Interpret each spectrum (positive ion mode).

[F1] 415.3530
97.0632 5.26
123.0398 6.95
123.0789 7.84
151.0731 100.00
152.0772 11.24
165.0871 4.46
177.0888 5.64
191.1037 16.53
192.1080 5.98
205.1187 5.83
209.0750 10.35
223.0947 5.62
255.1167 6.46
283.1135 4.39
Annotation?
Tentative composition C28H47O2+. A better scan would help confirm this. Much of the strong signal is not assigned to this ion. RT = 8.6 min

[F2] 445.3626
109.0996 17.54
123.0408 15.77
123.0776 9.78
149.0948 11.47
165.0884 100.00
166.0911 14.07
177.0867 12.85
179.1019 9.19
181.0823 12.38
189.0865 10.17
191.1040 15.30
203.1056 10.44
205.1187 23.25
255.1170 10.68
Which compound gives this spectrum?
Tentative composition C29H49O3+. A better scan would help confirm this. Much of the strong signal is not assigned to this ion. RT = 8.2 min

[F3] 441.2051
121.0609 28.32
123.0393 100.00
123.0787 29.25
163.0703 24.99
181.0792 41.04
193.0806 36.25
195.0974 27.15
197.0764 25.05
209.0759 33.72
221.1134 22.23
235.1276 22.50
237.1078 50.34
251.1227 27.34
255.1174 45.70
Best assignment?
Tentative composition C20H34NaO9+. A better scan would help confirm this. RT = 9.8 min

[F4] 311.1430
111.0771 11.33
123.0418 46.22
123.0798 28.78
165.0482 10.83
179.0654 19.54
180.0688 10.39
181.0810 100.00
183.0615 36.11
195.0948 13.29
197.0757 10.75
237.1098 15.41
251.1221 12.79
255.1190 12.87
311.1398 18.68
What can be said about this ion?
Precursor loses C2H4O2 to 251.1221. RT = 10.3 min

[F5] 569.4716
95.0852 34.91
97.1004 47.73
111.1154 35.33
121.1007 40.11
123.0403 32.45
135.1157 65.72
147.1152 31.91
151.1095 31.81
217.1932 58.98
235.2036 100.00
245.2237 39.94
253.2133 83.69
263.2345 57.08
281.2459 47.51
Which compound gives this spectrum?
Tentative composition C34H65O6+. Another ion of the same compound would help confirm this. Estimated probability 0.58. RT = 8.3 min.
Peak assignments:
- 281.2459 = C18H33O2+
- 263.2345 = C18H31O+
- 253.2133 = C16H29O2+
- 245.2237 = C18H29+
- 235.2036 = C16H27O+
- 217.1932 = C16H25+
- 147.1152 = C11H15+
- 135.1157 = C10H15+
- 121.1007 = C9H13+
- 111.1154 = C8H15+
- 97.1004 = C7H13+
- 95.0852 = C7H11+

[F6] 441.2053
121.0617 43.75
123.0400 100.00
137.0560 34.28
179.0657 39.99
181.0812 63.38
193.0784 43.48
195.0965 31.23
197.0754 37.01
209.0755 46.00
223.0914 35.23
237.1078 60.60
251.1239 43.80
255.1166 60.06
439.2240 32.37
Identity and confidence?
Likely formula C20H34O9 ([M+Na]+, ion C20H34NaO9+). A better scan would help confirm this. Estimated probability 0.77. RT = 10.4 min.
Peak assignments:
- 251.1239 = C12H20NaO4+ (C8H14O5 lost)
- 237.1078 = C11H18NaO4+
- 223.0914 = C10H16NaO4+
- 137.0560 = C6H10NaO2+
- 123.0400 = C5H8NaO2+
- 121.0617 = C6H10NaO+

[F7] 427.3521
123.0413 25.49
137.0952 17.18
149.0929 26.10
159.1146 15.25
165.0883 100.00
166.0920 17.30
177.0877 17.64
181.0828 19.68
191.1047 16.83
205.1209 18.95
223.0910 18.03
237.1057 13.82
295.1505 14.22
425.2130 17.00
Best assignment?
Unknown. RT = 8.2 min

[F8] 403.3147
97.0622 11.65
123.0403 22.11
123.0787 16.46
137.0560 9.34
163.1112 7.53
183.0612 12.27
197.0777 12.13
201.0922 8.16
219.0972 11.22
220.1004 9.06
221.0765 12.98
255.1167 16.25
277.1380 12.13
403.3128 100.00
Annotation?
Unassigned. RT = 8.1 min

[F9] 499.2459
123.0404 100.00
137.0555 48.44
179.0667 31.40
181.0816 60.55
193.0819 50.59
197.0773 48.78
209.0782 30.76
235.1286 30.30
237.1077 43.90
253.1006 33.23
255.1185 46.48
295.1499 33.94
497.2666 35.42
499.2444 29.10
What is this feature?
Tentative composition C23H40NaO10+. A better scan would help confirm this. Estimated probability 0.61. RT = 10.7 min.
Peak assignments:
- 499.2444 = C23H40NaO10+ (precursor)
- 295.1499 = C14H24NaO5+
- 255.1185 = C11H20NaO5+
- 253.1006 = C20H13+
- 237.1077 = C11H18NaO4+
- 235.1286 = C12H20NaO3+
- 209.0782 = C9H14NaO4+
- 197.0773 = C8H14NaO4+
- 193.0819 = C9H14NaO3+
- 181.0816 = C8H14NaO3+
- 179.0667 = C8H12NaO3+
- 137.0555 = C6H10NaO2+
- 123.0404 = C5H8NaO2+

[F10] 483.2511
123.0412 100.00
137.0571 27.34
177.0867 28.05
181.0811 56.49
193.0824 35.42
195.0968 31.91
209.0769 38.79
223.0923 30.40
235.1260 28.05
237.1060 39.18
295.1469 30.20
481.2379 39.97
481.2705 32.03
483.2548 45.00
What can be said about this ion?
Tentative composition C23H40NaO9+. A better scan would help confirm this. Estimated probability 0.68. RT = 11.0 min.
Peak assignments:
- 483.2548 = C23H40NaO9+ (precursor)
- 223.0923 = C10H16NaO4+
- 209.0769 = C9H14NaO4+
- 195.0968 = C9H16NaO3+
- 193.0824 = C9H14NaO3+
- 177.0867 = C9H14NaO2+
- 137.0571 = C6H10NaO2+
- 123.0412 = C5H8NaO2+

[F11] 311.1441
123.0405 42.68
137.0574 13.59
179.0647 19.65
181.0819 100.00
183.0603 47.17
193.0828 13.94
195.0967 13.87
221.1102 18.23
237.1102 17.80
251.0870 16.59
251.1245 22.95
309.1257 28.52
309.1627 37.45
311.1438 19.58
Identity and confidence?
Tentative composition C14H24NaO6+. This spectrum alone may not be enough to confirm it. Estimated probability 0.58. RT = 10.8 min.
Peak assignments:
- 311.1438 = C14H24NaO6+ (precursor)
- 251.1245 = C12H20NaO4+ (C2H4O2 lost)
- 251.0870 = C11H16NaO5+ (C3H8O lost)
- 193.0828 = C9H14NaO3+ (C5H10O3 lost)
- 181.0819 = C8H14NaO3+ (C6H10O3 lost)
- 137.0574 = C6H10NaO2+ (C8H14O4 lost)
- 123.0405 = C5H8NaO2+ (C9H16O4 lost)

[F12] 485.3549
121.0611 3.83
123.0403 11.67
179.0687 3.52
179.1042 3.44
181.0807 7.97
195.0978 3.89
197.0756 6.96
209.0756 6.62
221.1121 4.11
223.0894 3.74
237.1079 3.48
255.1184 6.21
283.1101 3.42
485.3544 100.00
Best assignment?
Tentative composition C29H50NaO4+. Another ion of the same compound would help confirm this. RT = 8.2 min

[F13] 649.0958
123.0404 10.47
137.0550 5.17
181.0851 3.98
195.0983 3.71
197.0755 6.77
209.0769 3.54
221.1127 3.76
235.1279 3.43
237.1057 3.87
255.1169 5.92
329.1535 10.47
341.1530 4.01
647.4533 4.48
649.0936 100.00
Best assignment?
Unknown. RT = 9.7 min

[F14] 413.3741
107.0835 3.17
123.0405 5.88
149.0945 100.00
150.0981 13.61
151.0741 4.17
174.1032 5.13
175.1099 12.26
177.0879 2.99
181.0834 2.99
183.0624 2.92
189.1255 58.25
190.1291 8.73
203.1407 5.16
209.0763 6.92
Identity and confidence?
[M+H-H2O]+ of C29H50O2; probably alpha-Tocopherol, Cc1c(C)c2c(c(C)c1O)CCC(C)(CCCC(C)CCCC(C)CCCC(C)C)O2 or a near isomer. A better scan would help confirm this. Estimated probability 0.87. RT = 8.0 min.
Peak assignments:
- 203.1407 = C14H19O+
- 189.1255 = C13H17O+
- 175.1099 = C12H15O+
- 149.0945 = C10H13O+
Possible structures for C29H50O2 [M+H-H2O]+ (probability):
- alpha-Tocopherol, Cc1c(C)c2c(c(C)c1O)CCC(C)(CCCC(C)CCCC(C)CCCC(C)C)O2 (0.87)
- none of these (0.13)

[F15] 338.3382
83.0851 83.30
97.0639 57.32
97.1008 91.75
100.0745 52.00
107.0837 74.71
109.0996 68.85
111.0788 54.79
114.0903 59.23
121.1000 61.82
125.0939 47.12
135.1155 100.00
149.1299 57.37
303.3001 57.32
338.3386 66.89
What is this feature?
Likely formula C22H43NO ([M+H]+, ion C22H44NO+). A better scan would help confirm this. Estimated probability 0.77. RT = 9.2 min.
Peak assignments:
- 338.3386 = C22H44NO+ (precursor)
- 135.1155 = C10H15+
- 121.1000 = C9H13+
- 114.0903 = C6H12NO+
- 111.0788 = C7H11O+
- 109.0996 = C8H13+
- 100.0745 = C5H10NO+
- 97.1008 = C7H13+
- 97.0639 = C6H9O+
- 83.0851 = C6H11+

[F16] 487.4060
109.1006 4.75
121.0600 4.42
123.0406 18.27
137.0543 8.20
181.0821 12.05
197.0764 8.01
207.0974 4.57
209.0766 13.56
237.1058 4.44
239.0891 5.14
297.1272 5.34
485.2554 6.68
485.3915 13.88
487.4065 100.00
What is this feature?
Low-mass fragments fit 109.1006 C8H13+. RT = 9.4 min

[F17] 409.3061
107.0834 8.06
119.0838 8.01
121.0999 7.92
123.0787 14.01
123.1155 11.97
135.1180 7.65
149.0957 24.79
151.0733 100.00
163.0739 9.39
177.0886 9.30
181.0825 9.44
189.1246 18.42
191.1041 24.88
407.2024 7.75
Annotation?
Tentative composition C28H41O2+. A better scan would help confirm this. Much of the strong signal is not assigned to this ion. RT = 7.9 min

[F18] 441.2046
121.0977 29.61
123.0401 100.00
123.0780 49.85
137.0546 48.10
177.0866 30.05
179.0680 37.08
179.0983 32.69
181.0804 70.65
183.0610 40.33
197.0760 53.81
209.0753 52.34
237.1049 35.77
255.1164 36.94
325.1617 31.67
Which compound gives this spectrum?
Unassigned. RT = 8.8 min

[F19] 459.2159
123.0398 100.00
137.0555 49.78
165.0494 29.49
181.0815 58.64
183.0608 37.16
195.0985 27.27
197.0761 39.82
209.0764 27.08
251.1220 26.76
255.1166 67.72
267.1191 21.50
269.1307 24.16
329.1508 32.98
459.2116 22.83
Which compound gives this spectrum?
Tentative composition C20H36NaO10+. Another ion of the same compound would help confirm this. Estimated probability 0.57. RT = 10.5 min.
Peak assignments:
- 267.1191 = C12H20NaO5+ (C8H16O5 lost)
- 209.0764 = C9H14NaO4+
- 197.0761 = C8H14NaO4+
- 195.0985 = C9H16NaO3+
- 183.0608 = C7H12NaO4+
- 181.0815 = C8H14NaO3+
- 137.0555 = C6H10NaO2+
- 123.0398 = C5H8NaO2+

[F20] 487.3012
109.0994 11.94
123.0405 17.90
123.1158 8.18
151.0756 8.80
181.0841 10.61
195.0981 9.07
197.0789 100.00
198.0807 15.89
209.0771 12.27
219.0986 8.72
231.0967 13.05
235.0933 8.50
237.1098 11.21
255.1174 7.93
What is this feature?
Tentative composition C29H43O6+. Estimated probability 0.75. RT = 7.9 min.
Peak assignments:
- 255.1174 = C20H15+
- 237.1098 = C13H17O4+
- 197.0789 = C10H13O4+
- 181.0841 = C10H13O3+
- 151.0756 = C9H11O2+
- 123.1158 = C9H15+
- 109.0994 = C8H13+

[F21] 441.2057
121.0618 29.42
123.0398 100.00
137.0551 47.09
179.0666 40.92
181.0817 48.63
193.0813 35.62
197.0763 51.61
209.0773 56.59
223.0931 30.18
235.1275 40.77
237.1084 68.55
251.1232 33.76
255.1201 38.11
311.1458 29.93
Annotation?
Tentative composition C20H34NaO9+. A better scan would help confirm this. Estimated probability 0.79. RT = 10.9 min.
Peak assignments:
- 251.1232 = C12H20NaO4+ (C8H14O5 lost)
- 237.1084 = C11H18NaO4+
- 223.0931 = C10H16NaO4+
- 209.0773 = C9H14NaO4+
- 197.0763 = C8H14NaO4+
- 193.0813 = C9H14NaO3+
- 181.0817 = C8H14NaO3+
- 179.0666 = C8H12NaO3+
- 121.0618 = C6H10NaO+

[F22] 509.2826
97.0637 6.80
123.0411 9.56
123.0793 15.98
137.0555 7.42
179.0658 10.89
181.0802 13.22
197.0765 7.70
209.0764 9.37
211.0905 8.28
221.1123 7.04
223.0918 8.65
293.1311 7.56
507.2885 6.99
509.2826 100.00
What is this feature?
Tentative composition C29H42NaO6+. Another ion of the same compound would help confirm this. Estimated probability 0.65. RT = 7.9 min.
Peak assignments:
- 509.2826 = C29H42NaO6+ (precursor)
- 223.0918 = C10H16NaO4+
- 221.1123 = C11H18NaO3+
- 209.0764 = C9H14NaO4+
- 197.0765 = C8H14NaO4+
- 179.0658 = C8H12NaO3+
- 137.0555 = C6H10NaO2+
- 123.0793 = C8H11O+
- 123.0411 = C5H8NaO2+
- 97.0637 = C6H9O+

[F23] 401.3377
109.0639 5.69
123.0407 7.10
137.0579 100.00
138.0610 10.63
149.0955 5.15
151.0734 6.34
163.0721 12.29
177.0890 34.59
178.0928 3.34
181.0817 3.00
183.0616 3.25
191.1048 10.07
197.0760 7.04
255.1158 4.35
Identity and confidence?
Tentative composition C27H45O2+. A better scan would help confirm this. Estimated probability 0.69. RT = 8.3 min.
Peak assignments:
- 191.1048 = C12H15O2+
- 177.0890 = C11H13O2+
- 149.0955 = C10H13O+
- 137.0579 = C8H9O2+
- 109.0639 = C7H9O+

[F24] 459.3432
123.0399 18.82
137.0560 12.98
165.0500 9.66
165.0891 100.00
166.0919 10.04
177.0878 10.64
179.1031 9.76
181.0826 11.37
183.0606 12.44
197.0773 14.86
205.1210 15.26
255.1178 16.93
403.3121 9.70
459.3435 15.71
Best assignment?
Composition C29H47O4+; not identified further. A better scan would help confirm this. Estimated probability 0.92. RT = 8.0 min.
Peak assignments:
- 459.3435 = C29H47O4+ (precursor)
- 205.1210 = C13H17O2+
- 165.0891 = C10H13O2+

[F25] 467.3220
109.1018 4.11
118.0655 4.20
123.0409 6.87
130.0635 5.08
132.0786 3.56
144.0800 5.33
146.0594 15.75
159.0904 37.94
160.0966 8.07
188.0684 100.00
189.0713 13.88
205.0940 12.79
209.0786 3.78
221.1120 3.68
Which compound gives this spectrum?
A weak lead: FA 18:2 amide of tryptophan, C29H42N2O3, [M+H]+. Estimated probability 0.57. RT = 7.8 min.
Peak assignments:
- 188.0684 = C11H10NO2+
- 159.0904 = C10H11N2+
- 146.0594 = C9H8NO+
- 144.0800 = C10H10N+
- 130.0635 = C9H8N+
- 118.0655 = C8H8N+
- 109.1018 = C8H13+

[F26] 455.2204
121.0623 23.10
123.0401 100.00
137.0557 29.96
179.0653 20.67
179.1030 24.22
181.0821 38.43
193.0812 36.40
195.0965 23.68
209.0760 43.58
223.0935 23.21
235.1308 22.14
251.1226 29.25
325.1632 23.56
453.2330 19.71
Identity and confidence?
Tentative composition C21H36NaO9+. A better scan would help confirm this. Estimated probability 0.57. RT = 10.8 min.
Peak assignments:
- 251.1226 = C12H20NaO4+
- 223.0935 = C10H16NaO4+
- 209.0760 = C9H14NaO4+
- 193.0812 = C9H14NaO3+
- 181.0821 = C8H14NaO3+
- 179.1030 = C9H16NaO2+
- 137.0557 = C6H10NaO2+
- 123.0401 = C5H8NaO2+
- 121.0623 = C6H10NaO+

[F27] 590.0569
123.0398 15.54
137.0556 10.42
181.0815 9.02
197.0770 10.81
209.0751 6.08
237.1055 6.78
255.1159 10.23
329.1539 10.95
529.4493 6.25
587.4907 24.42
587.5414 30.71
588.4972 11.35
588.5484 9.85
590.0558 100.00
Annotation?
Likely inorganic or metal-containing ion. A better scan would help confirm this. Estimated probability 0.71. RT = 9.9 min

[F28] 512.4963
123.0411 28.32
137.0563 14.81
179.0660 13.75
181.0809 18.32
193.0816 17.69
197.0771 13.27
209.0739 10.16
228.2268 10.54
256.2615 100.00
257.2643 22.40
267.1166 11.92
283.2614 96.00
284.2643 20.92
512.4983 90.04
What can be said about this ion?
Unknown. RT = 9.1 min

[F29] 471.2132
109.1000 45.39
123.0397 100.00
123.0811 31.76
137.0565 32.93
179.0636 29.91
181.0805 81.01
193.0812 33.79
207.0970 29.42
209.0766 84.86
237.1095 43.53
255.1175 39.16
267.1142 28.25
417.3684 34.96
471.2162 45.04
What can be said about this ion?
Low-mass fragments fit 123.0811 C8H11O+. RT = 9.1 min

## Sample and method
Sample origin: Mus musculus
Mass spectrometer: maXis
Preparation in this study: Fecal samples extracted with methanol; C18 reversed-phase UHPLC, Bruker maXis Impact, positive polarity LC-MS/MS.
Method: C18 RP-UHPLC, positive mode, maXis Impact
Material: feces
Extract: methanol
Dataset: SEED Mouse Fecal
